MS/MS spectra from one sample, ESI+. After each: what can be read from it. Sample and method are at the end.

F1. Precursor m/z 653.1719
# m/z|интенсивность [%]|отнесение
109.029|100|C6H5O2+
317.066|72|C16H13O7+
127.039|57|C6H7O3+
205.071|45|C8H13O6+
85.029|23|C4H5O2+
97.029|21|C5H5O2+
187.060|19|C8H11O5+
145.050|12|C6H9O4+
169.050|10|C8H9O4+
139.039|9|C7H7O3+
99.045|6|C5H7O2+
81.034|5|C5H5O+
115.039|4|
302.042|2|
Assignment: Ion formula probably C29H33O17+. (p = 0.64). It comes off at 350 s.

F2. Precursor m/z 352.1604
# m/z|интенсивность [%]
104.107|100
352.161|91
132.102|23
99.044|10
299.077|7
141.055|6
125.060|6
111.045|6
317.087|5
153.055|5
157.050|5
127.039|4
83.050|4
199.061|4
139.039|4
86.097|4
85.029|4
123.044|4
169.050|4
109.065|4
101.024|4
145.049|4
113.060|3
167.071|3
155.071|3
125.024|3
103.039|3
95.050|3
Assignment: Candidate ion formulas, none certain: C14H26NO9+ (score 0.79, explains 87%). If C14H26NO9+: fragment formulas: 157.050 C7H9O4+, 153.055 C8H9O3+, 141.055 C7H9O3+, 139.039 C7H7O3+, 127.039 C6H7O3+, 125.060 C7H9O2+, 111.045 C6H7O2+, 99.044 C5H7O2+, 85.029 C4H5O2+, 83.050 C5H7O+. It comes off at 54 s.

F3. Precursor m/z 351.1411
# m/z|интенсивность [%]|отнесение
351.141|100|precursor
99.045|36|C5H7O2+
95.050|23|C6H7O+
109.065|23|C7H9O+
97.065|21|C6H9O+
111.044|20|C6H7O2+
153.091|20|C9H13O2+
125.060|19|C7H9O2+
123.081|17|
127.076|17|C7H11O2+
113.060|16|C6H9O2+
235.133|16|C14H19O3+
139.075|14|C8H11O2+
151.075|14|C9H11O2+
107.086|13|C8H11+
333.169|13|
93.070|13|C7H9+
135.081|13|
81.071|12|C6H9+
111.081|12|C7H11O+
167.070|12|C9H11O3+
83.050|12|C5H7O+
165.091|12|C10H13O2+
193.085|11|
251.089|11|C11H16NaO5+
95.086|11|C7H11+
155.071|11|C8H11O3+
121.065|11|C8H9O+
Assignment: Ion formula probably C16H24NaO7+. (p = 0.54). It comes off at 372 s.

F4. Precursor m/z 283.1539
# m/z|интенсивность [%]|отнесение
265.144|100|C15H21O4+
247.169|85|
95.086|84|C7H11+
107.086|84|C8H11+
99.045|81|C5H7O2+
81.071|78|C6H9+
109.065|77|C7H9O+
139.075|75|C8H11O2+
219.138|74|C14H19O2+
123.081|74|
247.133|74|C15H19O3+
265.180|73|
109.102|71|C8H13+
283.153|67|precursor
121.101|65|
205.122|65|C13H17O2+
93.070|63|C7H9+
97.065|63|C6H9O+
119.086|62|C9H11+
113.060|61|C6H9O2+
137.096|57|C9H13O+
149.096|55|C10H13O+
119.049|52|C8H7O+
163.112|51|C11H15O+
95.050|50|C6H7O+
133.101|50|C10H13+
111.081|49|C7H11O+
159.117|48|C12H15+
Assignment: C15H23O5+; most likely C15H22O5 as [M+H]+. No structure assigned. (p = 0.76). It comes off at 406 s.
Structure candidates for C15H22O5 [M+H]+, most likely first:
artemisinin, CC1CCC2C(C)C(=O)OC3OC4(C)CCC1C32OO4, p=0.19
CC1CCC2C(C)(C=O)OC3OC4(C)CCC1C32OO4, p=0.05
CC1CCC2CC(=O)OC3(C)OC4(C)CCC1C23OO4, p=0.05
CC1CCC2C(C)C(=O)OC3OC4CC1C32OC4(C)O, p=0.04
CC1CCC2C(C)C(=O)OC23C2OOC(C)(CCC13)O2, p=0.03
none of these, p=0.64

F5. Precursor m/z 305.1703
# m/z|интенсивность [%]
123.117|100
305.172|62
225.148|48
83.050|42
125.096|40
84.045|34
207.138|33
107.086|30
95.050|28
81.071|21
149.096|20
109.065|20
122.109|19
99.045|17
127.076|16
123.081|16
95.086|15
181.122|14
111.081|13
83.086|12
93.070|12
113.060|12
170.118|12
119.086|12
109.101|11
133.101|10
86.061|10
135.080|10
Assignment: Candidate ion formulas, none certain: C13H25N2O6+ (score 0.58, explains 94%). If right, neutral C13H24N2O6, [M+H]+. If C13H25N2O6+: assigned ions: 181.122 C11H17O2+, 170.118 C9H16NO2+, 149.096 C10H13O+, 133.101 C10H13+, 127.076 C7H11O2+, 125.096 C8H13O+, 123.117 C9H15+, 119.086 C9H11+, 113.060 C6H9O2+, 111.081 C7H11O+, 109.101 C8H13+, 109.065 C7H9O+, 107.086 C8H11+, 99.045 C5H7O2+, 95.086 C7H11+, 95.050 C6H7O+, 93.070 C7H9+, 86.061 C4H8NO+, 84.045 C4H6NO+, 83.086 C6H11+, 83.050 C5H7O+, 81.071 C6H9+. It comes off at 498 s.

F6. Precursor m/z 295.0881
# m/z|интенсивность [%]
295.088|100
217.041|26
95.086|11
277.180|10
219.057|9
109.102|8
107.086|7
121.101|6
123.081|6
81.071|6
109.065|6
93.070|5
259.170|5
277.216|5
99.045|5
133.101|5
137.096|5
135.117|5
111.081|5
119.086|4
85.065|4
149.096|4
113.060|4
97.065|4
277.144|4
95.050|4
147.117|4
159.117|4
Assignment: The ion is C19H16ClO+. Another ion of the same compound would help confirm this. It comes off at 494 s.

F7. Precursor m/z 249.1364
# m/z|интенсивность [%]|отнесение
232.110|100|C11H19ClNO2+
204.115|71|C10H19ClNO+
122.073|9|C5H13ClN+
128.071|7|C6H10NO2+
100.075|5|
111.043|5|
249.138|4|precursor
105.046|3|
85.064|3|
186.104|2|
231.138|2|
168.110|2|
95.048|2|
231.102|2|
189.091|2|
214.099|2|
203.106|2|
161.096|1|
151.076|1|
231.065|1|
196.105|1|
87.043|1|
83.048|1|
99.043|1|
109.064|1|
93.069|1|
107.085|1|
109.027|1|
Assignment: C11H22ClN2O2+; most likely C11H21ClN2O2 as [M+H]+. No structure assigned. Likely class: Fatty Acyls. (p = 0.88). It comes off at 283 s.
Structure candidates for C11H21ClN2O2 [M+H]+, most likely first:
NC(=O)CCCCC(=O)NCCCCCCl (in silico), p=0.21
none of these, p=0.79

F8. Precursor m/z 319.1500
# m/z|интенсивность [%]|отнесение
319.152|100|precursor
239.128|65|C13H19O4+
221.117|63|C13H17O3+
175.112|55|C12H15O+
203.107|46|C13H15O2+
179.107|46|C11H15O2+
133.101|45|C10H13+
81.071|42|C6H9+
119.086|40|C9H11+
99.045|40|C5H7O2+
161.096|38|C11H13O+
107.086|38|C8H11+
193.123|35|C12H17O2+
127.076|30|C7H11O2+
109.065|30|C7H9O+
95.050|30|C6H7O+
123.081|28|
166.099|27|C10H14O2+•
177.091|27|C11H13O2+
95.086|25|C7H11+
121.102|25|
165.091|24|C10H13O2+
93.070|24|C7H9+
149.096|23|C10H13O+
97.065|21|C6H9O+
113.060|20|C6H9O2+
139.076|20|C8H11O2+
135.081|20|
Assignment: Ion formula probably C16H24NaO5+. (p = 0.63). It comes off at 458 s.

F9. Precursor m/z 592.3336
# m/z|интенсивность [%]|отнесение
227.128|100|C12H19O4+
125.096|38|C8H13O+
387.202|36|C19H31O8+
189.112|27|C9H17O4+
97.102|25|C7H13+
143.070|25|C7H11O3+
199.097|25|C10H15O4+
415.232|21|
397.223|20|C21H33O7+
539.286|19|C28H43O10+
107.086|18|C8H11+
153.091|17|C9H13O2+
369.191|16|C19H29O7+
557.297|15|C28H45O11+
213.112|14|C11H17O4+
245.138|14|
81.071|14|C6H9+
171.102|14|C9H15O3+
97.065|13|C6H9O+
83.086|13|C6H11+
95.086|13|C7H11+
109.102|13|C8H13+
99.045|12|C5H7O2+
109.065|12|C7H9O+
95.050|12|C6H7O+
93.070|12|C7H9+
119.050|12|C8H7O+
113.060|11|C6H9O2+
Assignment: Ion formula probably C28H50NO12+. It comes off at 548 s.

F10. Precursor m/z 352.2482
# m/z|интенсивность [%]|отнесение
229.159|100|
201.164|82|C15H21+
299.201|67|C20H27O2+
317.211|56|C20H29O3+
271.206|33|C19H27O+
335.222|26|C20H31O4+
247.169|13|C16H23O2+
199.148|11|
253.195|7|C19H25+
119.086|6|C9H11+
352.253|6|precursor
211.148|6|
131.086|5|C10H11+
159.117|5|C12H15+
95.086|5|C7H11+
107.086|4|C8H11+
93.070|4|C7H9+
281.190|4|
289.216|4|
145.101|4|C11H13+
109.102|4|C8H13+
105.070|4|C8H9+
185.132|4|
134.096|4|
143.086|4|
81.071|3|
123.081|3|
109.065|3|
Assignment: C20H34NO4+; most likely C20H30O4 as [M+NH4]+. No structure assigned. (p = 0.98). It comes off at 531 s.

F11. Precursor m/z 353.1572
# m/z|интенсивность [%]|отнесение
353.158|100|precursor
99.045|17|C5H7O2+
335.148|15|C16H24NaO6+
109.065|13|C7H9O+
113.060|13|C6H9O2+
95.050|13|C6H7O+
111.045|11|C6H7O2+
97.065|11|C6H9O+
137.059|10|C8H9O2+
125.060|10|C7H9O2+
123.081|10|
249.110|9|C12H18NaO4+
81.071|9|C6H9+
151.075|8|C9H11O2+
83.050|8|C5H7O+
167.070|8|C9H11O3+
139.075|8|C8H11O2+
93.070|8|C7H9+
127.076|8|C7H11O2+
135.081|7|
181.085|7|
193.084|7|C9H14NaO3+
251.089|7|C11H16NaO5+
207.100|7|C10H16NaO3+
123.043|7|
111.081|7|C7H11O+
165.053|7|C7H10NaO3+
179.069|7|
Assignment: Ion formula probably C16H26NaO7+. Another ion of the same compound would help confirm this. (p = 0.68). It comes off at 333 s.

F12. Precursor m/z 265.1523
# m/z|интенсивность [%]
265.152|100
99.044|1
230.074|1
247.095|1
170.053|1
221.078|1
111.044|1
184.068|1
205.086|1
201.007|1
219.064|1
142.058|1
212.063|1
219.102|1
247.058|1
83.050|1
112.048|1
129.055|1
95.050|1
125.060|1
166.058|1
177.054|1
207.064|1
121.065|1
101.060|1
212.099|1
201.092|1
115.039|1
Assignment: The ion is C12H22N2NaO3+. Another ion of the same compound would help confirm this. It comes off at 70 s.

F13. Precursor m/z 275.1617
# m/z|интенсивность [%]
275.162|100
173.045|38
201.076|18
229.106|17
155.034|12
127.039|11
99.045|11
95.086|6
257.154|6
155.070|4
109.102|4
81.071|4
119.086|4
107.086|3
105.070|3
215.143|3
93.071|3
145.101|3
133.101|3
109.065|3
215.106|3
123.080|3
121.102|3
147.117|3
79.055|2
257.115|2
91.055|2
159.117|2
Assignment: The ion is C15H24NaO3+. Another ion of the same compound would help confirm this. It comes off at 543 s.

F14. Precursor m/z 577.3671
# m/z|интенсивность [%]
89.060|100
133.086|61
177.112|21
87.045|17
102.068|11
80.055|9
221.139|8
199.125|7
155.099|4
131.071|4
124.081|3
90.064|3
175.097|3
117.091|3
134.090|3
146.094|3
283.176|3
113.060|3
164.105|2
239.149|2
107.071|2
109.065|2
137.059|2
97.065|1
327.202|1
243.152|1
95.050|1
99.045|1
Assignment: Fragments with one fitting formula: 133.086 C6H13O3+, 89.060 C4H9O2+, 87.045 C4H7O2+. Commonly read as 133.086 (polyethylene glycol unit), 89.060 (polyethylene glycol unit), though other structures fit. It comes off at 347 s.

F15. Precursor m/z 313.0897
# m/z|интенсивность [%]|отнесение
313.090|100|precursor
295.079|19|C12H16NaO7+
281.064|12|C11H14NaO7+
281.100|7|
251.089|6|C11H16NaO5+
295.115|6|
255.022|5|
197.042|5|C7H10NaO5+
267.084|4|C11H16NaO6+
269.063|4|C10H14NaO7+
80.949|4|
245.039|4|
195.063|4|C8H12NaO4+
269.099|3|
99.045|3|C5H7O2+
253.069|3|C10H14NaO6+
165.053|3|C7H10NaO3+
209.079|3|C9H14NaO4+
142.938|3|
211.057|3|C8H12NaO5+
225.074|3|C9H14NaO5+
223.094|3|
237.074|3|C10H14NaO5+
179.069|3|C8H12NaO3+
181.047|3|C7H10NaO4+
209.042|3|C8H10NaO5+
277.107|3|
193.085|3|C9H14NaO3+
Assignment: C12H18NaO8+; most likely C12H18O8 as [M+Na]+. No structure assigned. (p = 0.77). It comes off at 46 s.

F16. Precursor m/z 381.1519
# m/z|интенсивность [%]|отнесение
381.152|100|precursor
99.045|30|C5H7O2+
109.065|24|C7H9O+
113.060|23|C6H9O2+
97.065|21|C6H9O+
125.060|20|C7H9O2+
111.044|18|C6H7O2+
95.050|18|C6H7O+
123.081|17|
139.076|16|C8H11O2+
111.081|15|C7H11O+
209.079|14|C9H14NaO4+
81.071|14|C6H9+
363.180|14|
151.076|14|C9H11O2+
83.050|14|C5H7O+
137.060|14|C8H9O2+
193.085|14|C9H14NaO3+
181.085|13|C10H13O3+
165.091|12|C10H13O2+
153.091|12|C9H13O2+
135.081|12|
93.070|12|C7H9+
263.127|12|C13H20NaO4+
121.065|11|C8H9O+
179.069|11|C8H12NaO3+
127.076|11|C7H11O2+
223.095|11|C10H16NaO4+
Assignment: Ion formula probably C17H26NaO8+. (p = 0.60). It comes off at 354 s.

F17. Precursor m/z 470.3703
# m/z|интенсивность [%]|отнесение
453.344|100|C24H45N4O4+
435.333|27|C24H43N4O3+
209.165|19|C12H21N2O+
210.149|16|C12H20NO2+
100.112|16|C6H14N+
226.191|7|C12H24N3O+
336.228|7|
182.154|5|C11H20NO+
326.280|4|
128.071|2|
139.087|2|
228.159|2|
83.086|1|
111.044|1|
417.323|1|
227.175|1|
Assignment: [M+NH4]+ of C24H44N4O4; best candidate, uncertain: O=C1CCCCC(=O)NCCCCCCNC(=O)CCCCC(=O)NCCCCCCN1. Likely class: Lactams. (p = 0.68). It comes off at 279 s.
Structure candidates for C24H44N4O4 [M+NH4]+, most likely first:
O=C1CCCCC(=O)NCCCCCCNC(=O)CCCCC(=O)NCCCCCCN1, p=0.68
none of these, p=0.32

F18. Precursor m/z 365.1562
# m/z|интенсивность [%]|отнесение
365.156|100|precursor
99.045|74|C5H7O2+
123.081|54|
113.060|44|C6H9O2+
109.065|43|C7H9O+
97.065|40|C6H9O+
95.050|39|C6H7O+
125.060|36|C7H9O2+
111.081|33|C7H11O+
81.071|31|C6H9+
127.076|31|C7H11O2+
95.086|30|C7H11+
101.060|30|C5H9O2+
107.086|30|C8H11+
111.044|29|C6H7O2+
139.076|28|C8H11O2+
141.091|26|C8H13O2+
85.065|26|C5H9O+
151.075|25|C9H11O2+
83.050|25|C5H7O+
135.081|24|
167.070|24|C9H11O3+
155.071|24|C8H11O3+
93.070|23|C7H9+
347.184|21|
153.091|21|C9H13O2+
137.060|21|C8H9O2+
165.091|21|C10H13O2+
Assignment: C17H26NaO7+; most likely C17H26O7 as [M+Na]+. No structure assigned. (p = 0.79). It comes off at 422 s.

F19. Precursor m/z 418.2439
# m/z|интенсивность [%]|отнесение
345.110|100|
201.112|75|C10H17O4+
129.055|44|C6H9O3+
111.044|42|C6H7O2+
175.016|31|
119.049|28|C8H7O+
147.065|26|C6H11O4+
289.047|26|
101.060|25|C5H9O2+
183.102|24|C10H15O3+
401.172|24|
401.218|19|C20H33O8+
109.102|17|C8H13+
231.078|14|
95.086|14|C7H11+
81.070|12|C6H9+
99.045|12|C5H7O2+
107.086|11|C8H11+
113.060|11|C6H9O2+
97.065|11|C6H9O+
83.050|10|C5H7O+
329.160|10|C16H25O7+
119.086|10|C9H11+
93.070|10|C7H9+
227.047|10|
109.065|9|C7H9O+
121.101|9|
123.081|9|
Assignment: Ion formula probably C20H36NO8+. The call may need more than this one scan. (p = 0.70). It comes off at 569 s.

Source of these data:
Species named by the depositors: Lingulodinium
Instrument: Q Exactive
Sample: method: positive mode; setting: coastal pier, red tide bloom; material: sea spray aerosol (PPL extracted)
Title: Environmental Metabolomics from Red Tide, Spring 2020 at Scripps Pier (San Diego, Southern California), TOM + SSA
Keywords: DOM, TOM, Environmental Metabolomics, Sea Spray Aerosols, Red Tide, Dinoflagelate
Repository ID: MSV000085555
